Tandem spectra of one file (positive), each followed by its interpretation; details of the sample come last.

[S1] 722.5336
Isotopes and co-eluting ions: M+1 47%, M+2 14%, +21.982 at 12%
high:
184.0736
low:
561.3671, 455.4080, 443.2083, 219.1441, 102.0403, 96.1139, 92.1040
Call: Best ion formula, uncertain: C38H77NO9P+. Confidence 0.68. Retention 2.3 min. Collision energy 30.
Assigned peaks: 184.0736 C5H15NO4P+

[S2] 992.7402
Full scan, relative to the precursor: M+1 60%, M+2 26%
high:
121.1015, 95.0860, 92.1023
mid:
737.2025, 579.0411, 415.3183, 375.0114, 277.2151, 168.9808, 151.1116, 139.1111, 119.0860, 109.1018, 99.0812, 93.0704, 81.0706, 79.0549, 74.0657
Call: Best ion formula, uncertain: C57H102NO12+. Retention 2.4 min. Collision energy 30.

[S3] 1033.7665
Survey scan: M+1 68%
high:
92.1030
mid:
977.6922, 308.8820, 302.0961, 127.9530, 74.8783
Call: Best ion formula, uncertain: C59H105N2O12+. Another ion of the same compound would help confirm this. Much of the strong signal is not assigned to this ion. Retention 2.4 min. Collision energy 30.

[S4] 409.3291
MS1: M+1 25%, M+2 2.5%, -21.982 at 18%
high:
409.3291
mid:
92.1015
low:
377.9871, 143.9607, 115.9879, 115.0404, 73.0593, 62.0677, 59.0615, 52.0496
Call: Composition C23H46NaO4+; not identified further. Another ion of the same compound would help confirm this. Retention 2.4 min. Collision energy 30.

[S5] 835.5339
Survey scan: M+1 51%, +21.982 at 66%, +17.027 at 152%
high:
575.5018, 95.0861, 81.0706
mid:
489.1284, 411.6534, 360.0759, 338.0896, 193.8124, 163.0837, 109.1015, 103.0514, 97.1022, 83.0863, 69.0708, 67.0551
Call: Best ion formula, uncertain: C43H80O13P+. Confidence 0.51. Retention 2.4 min. Collision energy 30.
Assigned peaks: 109.1015 C8H13+ | 97.1022 C7H13+ | 95.0861 C7H11+ | 83.0863 C6H11+ | 81.0706 C6H9+ | 69.0708 C5H9+ | 67.0551 C5H7+

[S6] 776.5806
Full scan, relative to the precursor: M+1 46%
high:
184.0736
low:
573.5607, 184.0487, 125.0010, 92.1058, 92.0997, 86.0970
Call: Ion C42H83NO9P+, likely [M+H]+ of C42H82NO9P; structure open. Confidence 0.83. Retention 2.4 min. Collision energy 30.
Assigned peaks: 184.0736 C5H15NO4P+ | 86.0970 C5H12N+

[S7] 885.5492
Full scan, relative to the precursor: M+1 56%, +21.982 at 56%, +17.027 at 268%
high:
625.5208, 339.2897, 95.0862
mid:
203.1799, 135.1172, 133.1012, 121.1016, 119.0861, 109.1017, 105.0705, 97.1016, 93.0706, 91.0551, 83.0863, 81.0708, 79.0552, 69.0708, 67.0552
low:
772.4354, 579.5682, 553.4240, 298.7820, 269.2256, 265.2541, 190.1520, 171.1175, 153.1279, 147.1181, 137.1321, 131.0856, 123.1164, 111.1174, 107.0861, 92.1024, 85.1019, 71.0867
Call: Composition C47H82O13P+; not identified further. Likely class: Glycerophospholipids. Confidence 0.99. Retention 2.4 min. Collision energy 30.
Assigned peaks: 553.4240 C29H62O7P+ | 265.2541 C18H33O+ | 203.1799 C15H23+ | 171.1175 C13H15+ | 153.1279 C10H17O+ | 147.1181 C11H15+ | 135.1172 C10H15+ | 133.1012 C10H13+ | 131.0856 C10H11+ | 121.1016 C9H13+ | 119.0861 C9H11+ | 111.1174 C8H15+ | 109.1017 C8H13+ | 107.0861 C8H11+ | 105.0705 C8H9+ | 97.1016 C7H13+ | 95.0862 C7H11+ | 93.0706 C7H9+ | 91.0551 C7H7+ | 85.1019 C6H13+ | 83.0863 C6H11+ | 81.0708 C6H9+ | 79.0552 C6H7+ | 71.0867 C5H11+ | 69.0708 C5H9+ | 67.0552 C5H7+

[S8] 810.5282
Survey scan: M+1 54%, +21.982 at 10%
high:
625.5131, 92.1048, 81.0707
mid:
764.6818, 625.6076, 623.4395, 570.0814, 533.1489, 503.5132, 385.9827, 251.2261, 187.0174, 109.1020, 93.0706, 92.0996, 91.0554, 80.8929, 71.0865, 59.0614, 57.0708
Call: Best ion formula, uncertain: C44H77NO10P+. This scan alone may not settle the call. Retention 2.5 min. Collision energy 30.

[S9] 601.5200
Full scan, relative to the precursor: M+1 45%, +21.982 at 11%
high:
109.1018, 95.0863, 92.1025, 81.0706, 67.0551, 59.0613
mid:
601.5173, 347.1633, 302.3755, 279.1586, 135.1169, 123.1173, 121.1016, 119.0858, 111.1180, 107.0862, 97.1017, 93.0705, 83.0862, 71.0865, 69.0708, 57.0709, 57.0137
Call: Ion C39H69O4+, likely [M+H-H2O]+ of C39H70O5; structure open. This scan alone may not settle the call. Confidence 0.83. Retention 2.5 min. Collision energy 30.
Assigned peaks: 601.5173 C39H69O4+ precursor | 135.1169 C10H15+ | 123.1173 C9H15+ | 121.1016 C9H13+ | 119.0858 C9H11+ | 111.1180 C8H15+ | 109.1018 C8H13+ | 107.0862 C8H11+ | 97.1017 C7H13+ | 95.0863 C7H11+ | 93.0705 C7H9+ | 83.0862 C6H11+ | 81.0706 C6H9+ | 71.0865 C5H11+ | 69.0708 C5H9+ | 67.0551 C5H7+ | 57.0709 C4H9+

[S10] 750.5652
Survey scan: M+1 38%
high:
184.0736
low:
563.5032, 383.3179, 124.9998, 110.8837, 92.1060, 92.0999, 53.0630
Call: Best ion formula, uncertain: C40H81NO9P+. Confidence 0.85. Retention 2.5 min. Collision energy 30.
Assigned peaks: 383.3179 C23H43O4+ | 184.0736 C5H15NO4P+ | 124.9998 C2H6O4P+

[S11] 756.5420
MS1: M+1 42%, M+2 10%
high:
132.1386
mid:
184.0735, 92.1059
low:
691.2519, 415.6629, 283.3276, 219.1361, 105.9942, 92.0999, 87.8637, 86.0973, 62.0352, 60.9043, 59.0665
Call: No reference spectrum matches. No formula scored well. Fragments with one fitting formula: 132.1386 C7H18NO+, 86.0973 C5H12N+. Retention 2.5 min. Collision energy 30.

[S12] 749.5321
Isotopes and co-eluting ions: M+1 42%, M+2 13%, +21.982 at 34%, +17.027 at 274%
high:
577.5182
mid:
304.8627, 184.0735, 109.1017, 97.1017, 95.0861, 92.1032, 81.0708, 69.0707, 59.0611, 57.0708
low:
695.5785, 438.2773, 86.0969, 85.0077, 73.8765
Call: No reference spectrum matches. No formula scored well. Fragments with one fitting formula: 109.1017 C8H13+, 97.1017 C7H13+, 95.0861 C7H11+, 86.0969 C5H12N+, 81.0708 C6H9+, 69.0707 C5H9+, 59.0611 C2H7N2+, 57.0708 C4H9+. Retention 2.6 min. Collision energy 30.

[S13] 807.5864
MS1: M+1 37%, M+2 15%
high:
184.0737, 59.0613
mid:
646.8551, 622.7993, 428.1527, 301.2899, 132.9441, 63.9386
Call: A weak lead: PC 34:2;O2, C42H80NO10P, [M+NH4]+. Confidence 0.63. Retention 2.6 min. Collision energy 30.
Assigned peaks: 301.2899 C22H37+ | 184.0737 C5H15NO4P+ | 59.0613 C2H7N2+

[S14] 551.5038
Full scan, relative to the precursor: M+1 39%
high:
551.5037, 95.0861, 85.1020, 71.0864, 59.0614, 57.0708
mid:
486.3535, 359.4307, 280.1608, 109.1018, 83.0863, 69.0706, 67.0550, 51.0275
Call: Composition C35H67O4+; not identified further. Confidence 1.00. Retention 2.6 min. Collision energy 30.
Assigned peaks: 551.5037 C35H67O4+ precursor | 109.1018 C8H13+ | 95.0861 C7H11+ | 85.1020 C6H13+ | 83.0863 C6H11+ | 71.0864 C5H11+ | 69.0706 C5H9+ | 67.0550 C5H7+ | 57.0708 C4H9+

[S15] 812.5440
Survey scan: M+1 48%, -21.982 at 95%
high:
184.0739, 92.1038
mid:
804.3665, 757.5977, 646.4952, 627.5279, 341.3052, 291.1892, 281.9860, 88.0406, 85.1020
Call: Best ion formula, uncertain: C44H79NO10P+. Retention 2.6 min. Collision energy 30.

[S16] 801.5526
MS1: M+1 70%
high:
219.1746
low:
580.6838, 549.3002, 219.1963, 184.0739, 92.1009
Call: Likely Irganox 3114, CC(C)(C)c1cc(Cn2c(=O)n(Cc3cc(C(C)(C)C)c(O)c(C(C)(C)C)c3)c(=O)n(Cc3cc(C(C)(C)C)c(O)c(C(C)(C)C)c3)c2=O)cc(C(C)(C)C)c1O (C48H69N3O6, [M+NH4]+). This scan alone may not settle the call. Confidence 0.76. Retention 2.6 min. Collision energy 30.
Ranked candidates for C48H69N3O6 [M+NH4]+: 0.76 Irganox 3114, CC(C)(C)c1cc(Cn2c(=O)n(Cc3cc(C(C)(C)C)c(O)c(C(C)(C)C)c3)c(=O)n(Cc3cc(C(C)(C)C)c(O)c(C(C)(C)C)c3)c2=O)cc(C(C)(C)C)c1O | 0.24 none of these
Assigned peaks: 219.1963 C12H27O3+ | 219.1746 C13H21N3+•

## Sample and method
Source: Homo sapiens
MS platform: Thermo Q Exactive Orbitrap
Extract: methanol
Strain: A375
Method: positive ion mode, C18 reversed phase
Material: melanoma cells
Sample metadata: chromatography: Reversed phase; Phenomenex Kinetex C18 (30 x 2.1mm,1.7 um)
Data set: Ranolazine induced metabolic rewiring improves melanoma responses to targeted therapy and immunotherapy - lipidomics
